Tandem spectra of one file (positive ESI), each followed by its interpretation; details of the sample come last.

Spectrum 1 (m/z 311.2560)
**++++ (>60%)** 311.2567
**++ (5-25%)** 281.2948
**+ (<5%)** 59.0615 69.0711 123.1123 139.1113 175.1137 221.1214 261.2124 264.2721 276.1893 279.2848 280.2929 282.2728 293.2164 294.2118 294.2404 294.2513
The ion is C17H36NaO3+. This ion alone may not settle the call. Elutes at 143 s.

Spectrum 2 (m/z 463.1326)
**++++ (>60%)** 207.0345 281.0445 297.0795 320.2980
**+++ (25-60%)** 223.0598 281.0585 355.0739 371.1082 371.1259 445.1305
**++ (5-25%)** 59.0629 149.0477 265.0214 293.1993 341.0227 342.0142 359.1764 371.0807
Likely siloxane background ion. This scan alone may not settle the call. Confidence 0.93. Elutes at 123 s.

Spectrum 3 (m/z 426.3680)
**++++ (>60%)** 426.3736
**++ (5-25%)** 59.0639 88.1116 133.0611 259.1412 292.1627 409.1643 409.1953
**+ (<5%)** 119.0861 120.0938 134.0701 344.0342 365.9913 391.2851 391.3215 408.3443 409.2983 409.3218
Low-mass fragments fit 119.0861 C9H11+, 88.1116 C5H14N+. No confident formula. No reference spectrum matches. Elutes at 72 s.

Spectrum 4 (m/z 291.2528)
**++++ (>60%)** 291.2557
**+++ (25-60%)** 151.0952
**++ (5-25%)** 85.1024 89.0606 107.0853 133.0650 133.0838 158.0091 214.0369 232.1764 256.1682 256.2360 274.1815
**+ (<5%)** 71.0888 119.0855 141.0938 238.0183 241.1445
Low-mass fragments fit 89.0606 C4H9O2+. Commonly read as 89.0606 (polyethylene glycol unit), though other structures fit. No confident formula. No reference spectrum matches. Elutes at 74 s.

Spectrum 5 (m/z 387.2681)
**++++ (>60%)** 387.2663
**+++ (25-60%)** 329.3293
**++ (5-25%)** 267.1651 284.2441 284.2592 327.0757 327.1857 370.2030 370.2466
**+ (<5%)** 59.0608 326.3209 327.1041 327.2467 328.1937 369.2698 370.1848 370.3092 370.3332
Losses from the precursor: C3H9N to 328.1937, C2H4O2 to 327.2467. Low-mass fragments fit 59.0608 C2H7N2+. No confident formula. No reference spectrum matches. Elutes at 95 s.

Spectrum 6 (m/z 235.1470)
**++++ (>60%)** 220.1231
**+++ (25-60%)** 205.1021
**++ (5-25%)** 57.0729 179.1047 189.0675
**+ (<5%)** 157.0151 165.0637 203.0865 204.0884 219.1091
Best ion formula, uncertain: C18H19+. Possibly formed in the source. Elutes at 110 s.

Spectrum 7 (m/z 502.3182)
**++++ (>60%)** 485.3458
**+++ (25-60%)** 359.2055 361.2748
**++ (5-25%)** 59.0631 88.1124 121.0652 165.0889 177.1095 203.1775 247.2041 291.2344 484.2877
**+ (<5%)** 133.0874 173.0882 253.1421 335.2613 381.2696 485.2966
Low-mass fragments fit 121.0652 C8H9O+, 88.1124 C5H14N+. No confident formula. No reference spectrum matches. Elutes at 83 s.

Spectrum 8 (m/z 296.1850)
**++++ (>60%)** 149.0225 [C8H5O3+]
**++ (5-25%)** 205.0849 279.1588 [C16H23O4+]
**+ (<5%)** 121.0280
[M+NH4]+ of C16H22O4; probably Dibutyl phthalate, CCCCOC(=O)c1ccccc1C(=O)OCCCC or a near isomer. Confidence 0.90. Elutes at 74 s.
Ranked candidates for C16H22O4 [M+NH4]+: Dibutyl phthalate, CCCCOC(=O)c1ccccc1C(=O)OCCCC (0.45) | Diisobutyl phthalate, CC(C)COC(=O)c1ccccc1C(=O)OCC(C)C (0.03) | none of these (0.52)

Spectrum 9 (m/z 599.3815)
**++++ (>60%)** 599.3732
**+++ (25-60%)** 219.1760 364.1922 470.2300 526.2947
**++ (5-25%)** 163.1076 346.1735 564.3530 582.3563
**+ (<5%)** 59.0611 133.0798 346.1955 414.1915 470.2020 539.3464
Losses from the precursor: NH3 to 582.3563. Low-mass fragments fit 163.1076 C6H15N2O3+, 59.0611 C2H7N2+. No confident formula. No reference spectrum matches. Elutes at 113 s.

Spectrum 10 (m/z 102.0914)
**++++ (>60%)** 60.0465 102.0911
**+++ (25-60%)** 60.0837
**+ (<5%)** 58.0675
Best ion formula, uncertain: C5H12NO+. Elutes at 115 s.

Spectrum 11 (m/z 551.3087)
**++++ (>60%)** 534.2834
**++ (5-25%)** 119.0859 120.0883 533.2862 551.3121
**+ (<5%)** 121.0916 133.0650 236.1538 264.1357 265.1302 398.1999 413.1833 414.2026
Losses from the precursor: NH3 to 534.2834. Low-mass fragments fit 119.0859 C9H11+. No confident formula. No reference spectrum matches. Elutes at 131 s.

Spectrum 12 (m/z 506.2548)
**++++ (>60%)** 489.2290 [C30H33O6+]
**+++ (25-60%)** 506.2552 [precursor]
**++ (5-25%)** 105.0693 [C8H9+] 119.0489 [C8H7O+] 249.1171 369.1688 [C22H25O5+] 383.1445
**+ (<5%)** 111.0440 293.1034 365.2729 489.3458
Best ion formula, uncertain: C30H36NO6+. Confidence 0.57. Elutes at 90 s.

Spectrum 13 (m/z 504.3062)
**++++ (>60%)** 363.2906 [C23H39O3+] 504.3103 [precursor]
**++ (5-25%)** 271.2418 [C20H31+] 469.3587 486.2872
**+ (<5%)** 105.0682 119.0804 123.1155 198.0543 205.1911 313.2727 332.2864 486.3494 487.3499
Best ion formula, uncertain: C25H47NO7P+. This scan alone may not settle the call. Confidence 0.82. Elutes at 101 s.

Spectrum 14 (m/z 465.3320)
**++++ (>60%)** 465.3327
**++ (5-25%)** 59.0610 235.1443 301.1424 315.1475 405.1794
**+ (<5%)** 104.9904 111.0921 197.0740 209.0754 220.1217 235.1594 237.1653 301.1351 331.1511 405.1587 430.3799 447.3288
Low-mass fragments fit 111.0921 C6H11N2+, 59.0610 C2H7N2+. No confident formula. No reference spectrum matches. Elutes at 103 s.

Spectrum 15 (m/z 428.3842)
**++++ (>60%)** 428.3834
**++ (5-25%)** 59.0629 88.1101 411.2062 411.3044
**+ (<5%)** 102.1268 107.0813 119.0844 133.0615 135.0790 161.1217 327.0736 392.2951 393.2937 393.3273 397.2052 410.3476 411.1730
Low-mass fragments fit 107.0813 C3H11N2O2+, 102.1268 C6H16N+. No confident formula. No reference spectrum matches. Elutes at 72 s.

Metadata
Run type: pooled QC
Method: positive mode QTOF
Data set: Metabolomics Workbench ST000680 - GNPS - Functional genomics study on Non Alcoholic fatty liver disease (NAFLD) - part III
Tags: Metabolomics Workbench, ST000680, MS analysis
